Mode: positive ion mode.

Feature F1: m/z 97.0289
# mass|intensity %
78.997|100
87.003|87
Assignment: Best ion formula, uncertain: C5H5O2+. This scan alone may not settle the call. tR 4.0 min.

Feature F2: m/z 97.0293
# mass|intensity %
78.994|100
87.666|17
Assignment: Best ion formula, uncertain: C5H5O2+. This scan alone may not settle the call. tR 4.0 min.

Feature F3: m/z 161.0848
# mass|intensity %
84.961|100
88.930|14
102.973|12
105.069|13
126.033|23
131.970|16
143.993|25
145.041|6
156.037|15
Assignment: Reads as calcium adduct ion (CaC6H17O2+). Estimated probability 0.65. tR 4.3 min.

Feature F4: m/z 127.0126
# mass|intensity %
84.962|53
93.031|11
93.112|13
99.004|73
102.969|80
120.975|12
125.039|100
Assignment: Likely inorganic or metal-containing ion. Estimated probability 0.80. tR 4.3 min.

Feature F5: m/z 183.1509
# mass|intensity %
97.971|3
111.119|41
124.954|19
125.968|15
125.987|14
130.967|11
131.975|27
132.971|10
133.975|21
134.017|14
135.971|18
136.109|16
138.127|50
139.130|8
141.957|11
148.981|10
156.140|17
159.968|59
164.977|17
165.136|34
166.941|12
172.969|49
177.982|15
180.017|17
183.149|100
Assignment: Losses from the precursor: HCN to 156.140. Best ion formula, uncertain: C10H19N2O+. This scan alone may not settle the call. Much of the strong signal is not assigned to this ion. tR 4.3 min.

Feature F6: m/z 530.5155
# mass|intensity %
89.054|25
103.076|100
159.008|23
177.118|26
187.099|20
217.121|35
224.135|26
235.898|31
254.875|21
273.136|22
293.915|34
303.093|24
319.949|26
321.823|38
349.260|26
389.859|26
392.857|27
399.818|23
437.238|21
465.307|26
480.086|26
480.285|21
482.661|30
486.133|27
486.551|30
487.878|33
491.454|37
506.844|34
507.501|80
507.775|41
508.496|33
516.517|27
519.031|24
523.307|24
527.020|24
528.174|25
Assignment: Best ion formula, uncertain: C32H68NO4+. Much of the strong signal is not assigned to this ion. tR 4.3 min.

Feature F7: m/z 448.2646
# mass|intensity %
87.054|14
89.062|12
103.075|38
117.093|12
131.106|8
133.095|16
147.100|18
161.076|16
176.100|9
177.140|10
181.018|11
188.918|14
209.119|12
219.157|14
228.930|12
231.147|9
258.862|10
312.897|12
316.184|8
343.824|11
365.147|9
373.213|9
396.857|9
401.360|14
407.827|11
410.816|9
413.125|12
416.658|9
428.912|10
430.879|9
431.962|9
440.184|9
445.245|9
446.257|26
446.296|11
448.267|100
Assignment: No confident formula. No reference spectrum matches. tR 4.4 min.

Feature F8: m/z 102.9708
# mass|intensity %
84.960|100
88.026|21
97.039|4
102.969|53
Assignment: Likely inorganic or metal-containing ion. This scan alone may not settle the call. Estimated probability 0.78. tR 4.5 min.

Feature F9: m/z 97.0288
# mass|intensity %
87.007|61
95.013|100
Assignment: Best ion formula, uncertain: C5H5O2+. This scan alone may not settle the call. tR 4.5 min.

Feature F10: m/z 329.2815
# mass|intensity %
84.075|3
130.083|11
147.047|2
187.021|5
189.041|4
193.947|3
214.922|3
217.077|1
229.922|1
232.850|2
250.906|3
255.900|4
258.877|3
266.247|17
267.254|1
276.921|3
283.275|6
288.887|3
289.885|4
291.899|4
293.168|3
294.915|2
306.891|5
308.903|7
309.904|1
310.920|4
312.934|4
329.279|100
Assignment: Losses from the precursor: CH2O2 to 283.275. Best ion formula, uncertain: C18H37N2O3+. This scan alone may not settle the call. tR 4.6 min.

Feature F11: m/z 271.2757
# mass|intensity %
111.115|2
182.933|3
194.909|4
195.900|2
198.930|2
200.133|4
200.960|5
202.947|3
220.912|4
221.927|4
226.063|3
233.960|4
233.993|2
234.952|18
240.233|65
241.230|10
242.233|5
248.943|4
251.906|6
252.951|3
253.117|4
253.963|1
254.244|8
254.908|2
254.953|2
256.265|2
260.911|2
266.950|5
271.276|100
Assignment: Losses from the precursor: CH5N to 240.233. Tentatively putrescine-C12:0, CCCCCCCCCCCC(=O)NCCCCN or a related isomer (C16H34N2O, [M+H]+). This scan alone may not settle the call. Estimated probability 0.52. tR 4.6 min.

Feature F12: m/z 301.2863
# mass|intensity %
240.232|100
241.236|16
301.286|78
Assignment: Best ion formula, uncertain: C17H37N2O2+. Estimated probability 0.52. tR 4.7 min.
Candidates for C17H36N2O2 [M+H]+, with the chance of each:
  lauramidopropyl dimethylamine oxide, CCCCCCCCCCCC(=O)NCCC[N+](C)(C)[O-] 0.46
  something else 0.54

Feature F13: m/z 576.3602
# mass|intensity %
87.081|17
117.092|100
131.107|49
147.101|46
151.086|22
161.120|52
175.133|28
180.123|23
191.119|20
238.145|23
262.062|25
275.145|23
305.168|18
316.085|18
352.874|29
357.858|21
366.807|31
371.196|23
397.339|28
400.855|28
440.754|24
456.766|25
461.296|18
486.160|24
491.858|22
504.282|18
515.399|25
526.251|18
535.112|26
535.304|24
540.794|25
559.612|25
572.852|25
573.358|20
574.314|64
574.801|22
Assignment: Best ion formula, uncertain: C25H54NO13+. This scan alone may not settle the call. tR 4.7 min.

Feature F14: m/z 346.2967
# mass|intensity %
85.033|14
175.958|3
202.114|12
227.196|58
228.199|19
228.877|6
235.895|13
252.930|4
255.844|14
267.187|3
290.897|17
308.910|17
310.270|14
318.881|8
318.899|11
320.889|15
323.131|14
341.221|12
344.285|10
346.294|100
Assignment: Best ion formula, uncertain: C19H40NO4+. This scan alone may not settle the call. Much of the strong signal is not assigned to this ion. tR 4.9 min.

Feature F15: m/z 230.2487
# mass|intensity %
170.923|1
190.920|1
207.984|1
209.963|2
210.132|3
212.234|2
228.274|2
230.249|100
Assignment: Ion formula C14H32NO+; adduct and structure open. This scan alone may not settle the call. tR 5.0 min.

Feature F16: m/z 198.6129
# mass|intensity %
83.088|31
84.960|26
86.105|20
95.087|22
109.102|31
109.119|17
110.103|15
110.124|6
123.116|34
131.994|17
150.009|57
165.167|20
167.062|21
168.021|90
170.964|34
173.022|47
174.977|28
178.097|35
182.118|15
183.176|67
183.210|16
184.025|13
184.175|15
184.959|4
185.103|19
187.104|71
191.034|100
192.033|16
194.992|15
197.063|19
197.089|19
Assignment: No confident formula. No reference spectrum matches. tR 5.4 min.

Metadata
Organism: Homo sapiens
MS platform: maXis
Method: C18 reverse phase, ESI positive, maXis
Clinical group: healthy
Material: facial skin swab
Extract: ethanol-water 1:1
Title: Shiseido skin samples
